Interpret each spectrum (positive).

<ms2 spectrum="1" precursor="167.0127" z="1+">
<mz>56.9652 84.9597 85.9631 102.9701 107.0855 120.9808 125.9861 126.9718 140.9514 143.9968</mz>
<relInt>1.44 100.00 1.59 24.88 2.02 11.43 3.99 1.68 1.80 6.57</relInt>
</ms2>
Reads as inorganic or metal-containing ion. Confidence 0.80. It comes off at 259 s.

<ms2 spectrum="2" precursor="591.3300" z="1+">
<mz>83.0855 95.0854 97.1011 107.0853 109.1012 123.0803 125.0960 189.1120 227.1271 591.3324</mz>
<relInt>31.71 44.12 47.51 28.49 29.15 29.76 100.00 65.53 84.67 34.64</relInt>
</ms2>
By mass alone: 109.1012 C8H13+, 107.0853 C8H11+, 97.1011 C7H13+, 95.0854 C7H11+, 83.0855 C6H11+. Formula candidates: C36H47O7+ (score 0.23, explains 92%). It comes off at 259 s.

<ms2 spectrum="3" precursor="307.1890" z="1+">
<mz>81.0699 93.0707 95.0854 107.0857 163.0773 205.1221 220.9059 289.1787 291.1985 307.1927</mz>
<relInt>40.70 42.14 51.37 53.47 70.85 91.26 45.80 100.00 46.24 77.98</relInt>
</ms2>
A weak lead: FA 18:5;O2, C18H26O4, [M+H]+. Confidence 0.64. It comes off at 259 s.
Peak assignments: 81.0699 = C6H9+; 93.0707 = C7H9+; 95.0854 = C7H11+; 107.0857 = C8H11+; 205.1221 = C13H17O2+; 289.1787 = C18H25O3+ (H2O lost); 307.1927 = precursor

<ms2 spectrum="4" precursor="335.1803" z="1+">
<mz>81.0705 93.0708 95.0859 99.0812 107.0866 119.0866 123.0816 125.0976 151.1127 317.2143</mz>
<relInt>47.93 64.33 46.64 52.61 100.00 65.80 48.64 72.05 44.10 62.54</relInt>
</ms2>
By mass alone: 151.1127 C10H15O+, 107.0866 C8H11+, 95.0859 C7H11+, 93.0708 C7H9+, 81.0705 C6H9+. It comes off at 257 s.

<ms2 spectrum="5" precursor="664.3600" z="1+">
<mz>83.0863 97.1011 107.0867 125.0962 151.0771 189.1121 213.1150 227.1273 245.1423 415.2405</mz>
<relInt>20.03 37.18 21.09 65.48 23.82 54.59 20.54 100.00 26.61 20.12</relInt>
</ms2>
Tentative composition C31H54NO14+. Confidence 0.59. It comes off at 257 s.
Peak assignments: 83.0863 = C6H11+; 97.1011 = C7H13+; 107.0867 = C8H11+; 189.1121 = C9H17O4+; 227.1273 = C12H19O4+

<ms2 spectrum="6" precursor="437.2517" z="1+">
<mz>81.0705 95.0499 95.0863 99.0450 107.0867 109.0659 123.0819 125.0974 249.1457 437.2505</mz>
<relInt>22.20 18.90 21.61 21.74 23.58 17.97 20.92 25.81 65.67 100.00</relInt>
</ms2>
Tentative composition C22H38NaO7+. This ion alone may not settle the call. Confidence 0.69. It comes off at 260 s.
Peak assignments: 81.0705 = C6H9+; 95.0499 = C6H7O+; 95.0863 = C7H11+; 99.0450 = C5H7O2+; 107.0867 = C8H11+; 109.0659 = C7H9O+; 249.1457 = C13H22NaO3+; 437.2505 = precursor

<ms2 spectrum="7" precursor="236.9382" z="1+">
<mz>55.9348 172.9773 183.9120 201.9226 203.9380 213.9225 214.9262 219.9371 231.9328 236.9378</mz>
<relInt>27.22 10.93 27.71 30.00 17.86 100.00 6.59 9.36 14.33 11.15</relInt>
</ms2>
Reads as inorganic or metal-containing ion. Confidence 0.80. It comes off at 253 s.

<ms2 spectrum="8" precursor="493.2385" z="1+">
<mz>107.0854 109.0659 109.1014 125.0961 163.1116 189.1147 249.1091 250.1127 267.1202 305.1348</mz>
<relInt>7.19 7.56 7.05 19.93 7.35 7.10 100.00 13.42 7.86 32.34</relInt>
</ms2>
Likely formula C24H38O9 ([M+Na]+, ion C24H38NaO9+). Confidence 0.85. It comes off at 256 s.
Peak assignments: 107.0854 = C8H11+; 109.0659 = C7H9O+; 109.1014 = C8H13+; 163.1116 = C11H15O+; 249.1091 = C12H18NaO4+; 305.1348 = C15H22NaO5+

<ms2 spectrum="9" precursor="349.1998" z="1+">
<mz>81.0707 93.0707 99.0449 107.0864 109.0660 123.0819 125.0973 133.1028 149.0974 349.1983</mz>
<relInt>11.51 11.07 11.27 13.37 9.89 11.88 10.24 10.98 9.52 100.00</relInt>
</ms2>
Tentative composition C20H29O5+. A better scan would help confirm this. Confidence 0.78. It comes off at 255 s.
Peak assignments: 81.0707 = C6H9+; 93.0707 = C7H9+; 99.0449 = C5H7O2+; 107.0864 = C8H11+; 109.0660 = C7H9O+; 149.0974 = C10H13O+; 349.1983 = precursor

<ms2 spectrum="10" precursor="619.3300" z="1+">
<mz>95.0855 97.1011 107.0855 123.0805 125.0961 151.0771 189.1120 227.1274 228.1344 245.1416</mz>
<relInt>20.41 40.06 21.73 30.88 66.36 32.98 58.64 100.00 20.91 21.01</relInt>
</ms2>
Tentative composition C30H51O13+. It comes off at 258 s.
Peak assignments: 95.0855 = C7H11+; 97.1011 = C7H13+; 107.0855 = C8H11+; 189.1120 = C9H17O4+; 227.1274 = C12H19O4+

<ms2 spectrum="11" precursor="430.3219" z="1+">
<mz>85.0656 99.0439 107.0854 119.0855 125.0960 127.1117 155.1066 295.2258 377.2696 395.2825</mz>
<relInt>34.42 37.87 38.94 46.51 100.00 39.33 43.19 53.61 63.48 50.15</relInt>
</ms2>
By mass alone: 119.0855 C9H11+, 107.0854 C8H11+. It comes off at 254 s.

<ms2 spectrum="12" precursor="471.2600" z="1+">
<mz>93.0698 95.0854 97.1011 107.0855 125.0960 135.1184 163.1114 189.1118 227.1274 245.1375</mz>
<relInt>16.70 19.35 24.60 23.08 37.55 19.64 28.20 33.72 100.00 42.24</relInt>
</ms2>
Likely formula C24H38O9 ([M+H]+, ion C24H39O9+). Confidence 0.83. It comes off at 256 s.
Peak assignments: 93.0698 = C7H9+; 95.0854 = C7H11+; 97.1011 = C7H13+; 107.0855 = C8H11+; 163.1114 = C11H15O+; 189.1118 = C9H17O4+; 227.1274 = C12H19O4+; 245.1375 = C12H21O5+

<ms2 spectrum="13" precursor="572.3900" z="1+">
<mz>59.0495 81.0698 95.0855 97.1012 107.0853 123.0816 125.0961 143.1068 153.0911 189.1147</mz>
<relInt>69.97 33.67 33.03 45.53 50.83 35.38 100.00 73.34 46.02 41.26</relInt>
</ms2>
By mass alone: 107.0853 C8H11+, 97.1012 C7H13+, 95.0855 C7H11+, 81.0698 C6H9+, 59.0495 C3H7O+. Formula candidates: C29H54N3O8+ (score 0.20, explains 87%). It comes off at 254 s.

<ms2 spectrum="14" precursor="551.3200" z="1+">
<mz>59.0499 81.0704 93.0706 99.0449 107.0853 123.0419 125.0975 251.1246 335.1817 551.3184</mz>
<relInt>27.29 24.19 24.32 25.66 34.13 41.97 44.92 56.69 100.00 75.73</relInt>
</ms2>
Tentative composition C30H47O9+. This ion alone may not settle the call. Confidence 0.69. It comes off at 256 s.
Peak assignments: 59.0499 = C3H7O+; 81.0704 = C6H9+; 93.0706 = C7H9+; 99.0449 = C5H7O2+; 107.0853 = C8H11+; 551.3184 = precursor

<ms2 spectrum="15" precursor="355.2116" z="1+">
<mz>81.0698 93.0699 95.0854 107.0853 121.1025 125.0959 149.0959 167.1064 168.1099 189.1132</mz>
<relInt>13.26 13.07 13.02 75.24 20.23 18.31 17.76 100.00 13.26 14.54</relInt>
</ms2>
Likely formula C19H30O6 ([M+H]+, ion C19H31O6+). Confidence 0.86. It comes off at 254 s.
Peak assignments: 81.0698 = C6H9+; 93.0699 = C7H9+; 95.0854 = C7H11+; 107.0853 = C8H11+; 121.1025 = C9H13+; 149.0959 = C10H13O+; 167.1064 = C10H15O2+; 189.1132 = C9H17O4+

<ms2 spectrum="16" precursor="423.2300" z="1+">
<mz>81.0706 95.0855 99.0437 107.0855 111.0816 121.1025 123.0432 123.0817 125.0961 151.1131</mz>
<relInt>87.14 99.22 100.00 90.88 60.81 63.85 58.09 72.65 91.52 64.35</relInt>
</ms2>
By mass alone: 151.1131 C10H15O+, 121.1025 C9H13+, 111.0816 C7H11O+, 107.0855 C8H11+, 95.0855 C7H11+, 81.0706 C6H9+. It comes off at 258 s.

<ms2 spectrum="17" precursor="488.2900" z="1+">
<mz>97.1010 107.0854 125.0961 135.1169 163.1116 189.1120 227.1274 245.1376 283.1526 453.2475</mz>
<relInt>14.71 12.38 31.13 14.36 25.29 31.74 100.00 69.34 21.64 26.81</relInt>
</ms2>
By mass alone: 135.1169 C10H15+, 107.0854 C8H11+, 97.1010 C7H13+. It comes off at 257 s.

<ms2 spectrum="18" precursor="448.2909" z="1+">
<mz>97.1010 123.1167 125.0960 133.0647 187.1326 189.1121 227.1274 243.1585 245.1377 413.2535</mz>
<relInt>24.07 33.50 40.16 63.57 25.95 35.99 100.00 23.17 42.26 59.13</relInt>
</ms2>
Tentative composition C22H42NO8+. It comes off at 261 s.
Peak assignments: 97.1010 = C7H13+; 123.1167 = C9H15+; 133.0647 = C9H9O+; 187.1326 = C10H19O3+; 189.1121 = C9H17O4+; 227.1274 = C12H19O4+; 243.1585 = C13H23O4+; 245.1377 = C12H21O5+; 413.2535 = C22H37O7+ (H2O + NH3 lost)

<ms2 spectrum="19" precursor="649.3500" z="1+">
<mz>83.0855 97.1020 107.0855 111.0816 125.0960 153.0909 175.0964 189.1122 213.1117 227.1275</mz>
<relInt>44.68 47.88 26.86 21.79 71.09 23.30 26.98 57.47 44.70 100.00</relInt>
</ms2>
Tentative composition C33H54NaO11+. This ion alone may not settle the call. Confidence 0.58. It comes off at 254 s.
Peak assignments: 83.0855 = C6H11+; 97.1020 = C7H13+; 107.0855 = C8H11+; 111.0816 = C7H11O+; 153.0909 = C9H13O2+; 175.0964 = C8H15O4+; 189.1122 = C9H17O4+; 213.1117 = C11H17O4+; 227.1275 = C12H19O4+

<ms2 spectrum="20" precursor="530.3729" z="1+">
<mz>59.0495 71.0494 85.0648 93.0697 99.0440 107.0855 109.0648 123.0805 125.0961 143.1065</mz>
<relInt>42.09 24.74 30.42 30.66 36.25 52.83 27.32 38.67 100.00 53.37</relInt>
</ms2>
Tentative composition C28H52NO8+. A better scan would help confirm this. Confidence 0.73. It comes off at 257 s.
Peak assignments: 59.0495 = C3H7O+; 71.0494 = C4H7O+; 85.0648 = C5H9O+; 93.0697 = C7H9+; 99.0440 = C5H7O2+; 107.0855 = C8H11+; 109.0648 = C7H9O+; 143.1065 = C8H15O2+

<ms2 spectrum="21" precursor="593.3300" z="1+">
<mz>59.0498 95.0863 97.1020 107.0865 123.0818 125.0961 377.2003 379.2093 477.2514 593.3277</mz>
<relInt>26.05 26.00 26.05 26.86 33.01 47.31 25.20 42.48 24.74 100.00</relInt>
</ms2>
Tentatively Urobilinogen, CCC1=C(C)C(Cc2[nH]c(Cc3[nH]c(CC4NC(=O)C(C)=C4CC)c(C)c3CCC(=O)O)c(CCC(=O)O)c2C)NC1=O (C33H44N4O6, [M+H]+). Likely class: Tetrapyrroles and derivatives. A better scan would help confirm this. Confidence 0.56. It comes off at 255 s.
Peak assignments: 59.0498 = C3H7O+; 95.0863 = C7H11+; 97.1020 = C7H13+; 107.0865 = C8H11+; 377.2003 = C22H25N4O2+; 593.3277 = precursor
Structure candidates for C33H44N4O6 [M+H]+, most likely first: 56% Urobilinogen, CCC1=C(C)C(Cc2[nH]c(Cc3[nH]c(CC4NC(=O)C(C)=C4CC)c(C)c3CCC(=O)O)c(CCC(=O)O)c2C)NC1=O; 5% CCC1=C(C)C(Cc2[nH]c(Cc3[nH]c(CC4NC(=O)C(CC)=C4C)c(C)c3CCC(=O)O)c(CCC(=O)O)c2C)NC1=O; 39% other

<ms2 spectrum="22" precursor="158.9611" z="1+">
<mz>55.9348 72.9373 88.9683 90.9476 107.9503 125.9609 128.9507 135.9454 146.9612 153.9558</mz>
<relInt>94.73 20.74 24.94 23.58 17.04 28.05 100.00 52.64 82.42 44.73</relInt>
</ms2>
Reads as inorganic or metal-containing ion. Confidence 0.80. It comes off at 255 s.

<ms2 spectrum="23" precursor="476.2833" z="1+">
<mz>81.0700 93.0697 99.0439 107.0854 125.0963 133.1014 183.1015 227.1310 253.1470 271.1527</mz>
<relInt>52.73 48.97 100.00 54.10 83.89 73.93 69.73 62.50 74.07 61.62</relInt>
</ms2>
Tentative composition C23H42NO9+. Confidence 0.78. It comes off at 255 s.
Peak assignments: 81.0700 = C6H9+; 93.0697 = C7H9+; 99.0439 = C5H7O2+; 107.0854 = C8H11+; 133.1014 = C10H13+; 183.1015 = C10H15O3+; 271.1527 = C14H23O5+

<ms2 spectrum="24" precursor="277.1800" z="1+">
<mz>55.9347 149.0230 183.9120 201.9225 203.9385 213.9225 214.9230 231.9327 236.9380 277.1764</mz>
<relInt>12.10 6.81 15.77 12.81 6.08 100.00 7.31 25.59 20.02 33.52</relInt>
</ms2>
Ion formula C17H25O3+; adduct and structure open. A better scan would help confirm this. Some main peaks are unassigned, so the spectrum may be mixed. It comes off at 261 s.

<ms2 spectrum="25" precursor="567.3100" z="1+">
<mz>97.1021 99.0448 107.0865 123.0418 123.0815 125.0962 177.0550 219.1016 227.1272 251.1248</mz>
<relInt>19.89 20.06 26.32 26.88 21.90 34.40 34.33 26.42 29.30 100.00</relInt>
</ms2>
By mass alone: 107.0865 C8H11+, 97.1021 C7H13+. It comes off at 253 s.

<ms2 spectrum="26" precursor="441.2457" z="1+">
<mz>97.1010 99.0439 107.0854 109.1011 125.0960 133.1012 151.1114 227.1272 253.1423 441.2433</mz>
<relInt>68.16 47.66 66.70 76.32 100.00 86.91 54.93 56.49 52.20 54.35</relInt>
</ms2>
By mass alone: 133.1012 C10H13+, 109.1011 C8H13+, 107.0854 C8H11+, 97.1010 C7H13+. Formula candidates: C23H37O8+ (score 0.39, explains 96%). It comes off at 259 s.

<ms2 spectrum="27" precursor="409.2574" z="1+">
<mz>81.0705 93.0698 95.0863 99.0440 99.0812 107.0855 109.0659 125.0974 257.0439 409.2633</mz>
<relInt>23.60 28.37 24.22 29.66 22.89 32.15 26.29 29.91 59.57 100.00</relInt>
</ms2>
By mass alone: 109.0659 C7H9O+, 107.0855 C8H11+, 95.0863 C7H11+, 93.0698 C7H9+, 81.0705 C6H9+. It comes off at 261 s.

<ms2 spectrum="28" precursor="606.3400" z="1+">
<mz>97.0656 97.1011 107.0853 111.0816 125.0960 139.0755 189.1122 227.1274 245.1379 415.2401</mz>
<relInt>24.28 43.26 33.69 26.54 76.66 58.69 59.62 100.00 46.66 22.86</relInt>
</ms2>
By mass alone: 111.0816 C7H11O+, 107.0853 C8H11+, 97.1011 C7H13+. Formula candidates: C29H53NO10P+ (score 0.21, explains 100%). It comes off at 258 s.

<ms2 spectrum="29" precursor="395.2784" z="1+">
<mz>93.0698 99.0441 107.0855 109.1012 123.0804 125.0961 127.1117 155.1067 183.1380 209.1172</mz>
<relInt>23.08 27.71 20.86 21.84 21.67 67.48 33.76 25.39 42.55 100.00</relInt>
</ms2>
Likely formula C23H38O5 ([M+H]+, ion C23H39O5+). A better scan would help confirm this. Confidence 0.81. It comes off at 257 s.
Peak assignments: 93.0698 = C7H9+; 99.0441 = C5H7O2+; 107.0855 = C8H11+; 109.1012 = C8H13+; 127.1117 = C8H15O+; 155.1067 = C9H15O2+; 183.1380 = C11H19O2+; 209.1172 = C12H17O3+

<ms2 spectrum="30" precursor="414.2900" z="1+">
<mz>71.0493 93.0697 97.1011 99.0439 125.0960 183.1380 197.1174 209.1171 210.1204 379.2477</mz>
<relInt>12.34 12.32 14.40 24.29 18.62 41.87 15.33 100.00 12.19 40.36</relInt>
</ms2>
By mass alone: 97.1011 C7H13+, 93.0697 C7H9+. It comes off at 256 s.

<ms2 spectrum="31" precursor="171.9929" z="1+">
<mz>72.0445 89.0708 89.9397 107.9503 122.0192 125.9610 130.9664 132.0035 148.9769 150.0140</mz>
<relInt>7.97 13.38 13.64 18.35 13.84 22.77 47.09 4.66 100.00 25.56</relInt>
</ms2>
Reads as inorganic or metal-containing ion. Confidence 0.80. It comes off at 259 s.

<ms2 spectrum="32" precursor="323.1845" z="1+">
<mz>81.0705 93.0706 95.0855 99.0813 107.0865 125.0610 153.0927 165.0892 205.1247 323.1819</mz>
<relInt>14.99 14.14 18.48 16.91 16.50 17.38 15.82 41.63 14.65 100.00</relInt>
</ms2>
Tentative composition C18H27O5+. This spectrum alone may not be enough to confirm it. Confidence 0.53. It comes off at 258 s.
Peak assignments: 81.0705 = C6H9+; 93.0706 = C7H9+; 95.0855 = C7H11+; 99.0813 = C6H11O+; 107.0865 = C8H11+; 125.0610 = C7H9O2+; 323.1819 = precursor

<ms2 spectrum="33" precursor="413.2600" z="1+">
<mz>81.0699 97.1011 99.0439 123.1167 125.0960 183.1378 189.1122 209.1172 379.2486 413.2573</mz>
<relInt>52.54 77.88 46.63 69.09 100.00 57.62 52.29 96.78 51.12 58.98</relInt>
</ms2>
By mass alone: 123.1167 C9H15+, 97.1011 C7H13+, 81.0699 C6H9+. It comes off at 260 s.

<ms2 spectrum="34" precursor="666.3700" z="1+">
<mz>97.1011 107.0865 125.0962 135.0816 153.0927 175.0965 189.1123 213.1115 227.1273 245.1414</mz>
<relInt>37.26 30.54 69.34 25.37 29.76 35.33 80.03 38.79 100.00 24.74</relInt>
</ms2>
Tentative composition C31H56NO14+. Confidence 0.79. It comes off at 255 s.
Peak assignments: 97.1011 = C7H13+; 107.0865 = C8H11+; 175.0965 = C8H15O4+; 189.1123 = C9H17O4+; 213.1115 = C11H17O4+; 227.1273 = C12H19O4+

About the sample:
Species: Homo sapiens
Acquired on: Q Exactive
Study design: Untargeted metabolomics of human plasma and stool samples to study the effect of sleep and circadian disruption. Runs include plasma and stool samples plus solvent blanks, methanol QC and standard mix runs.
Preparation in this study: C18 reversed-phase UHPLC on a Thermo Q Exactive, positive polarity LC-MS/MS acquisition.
Method: C18 RP-UHPLC, positive mode, Q Exactive
Material: feces
Study: ONR HumanStudy
Repository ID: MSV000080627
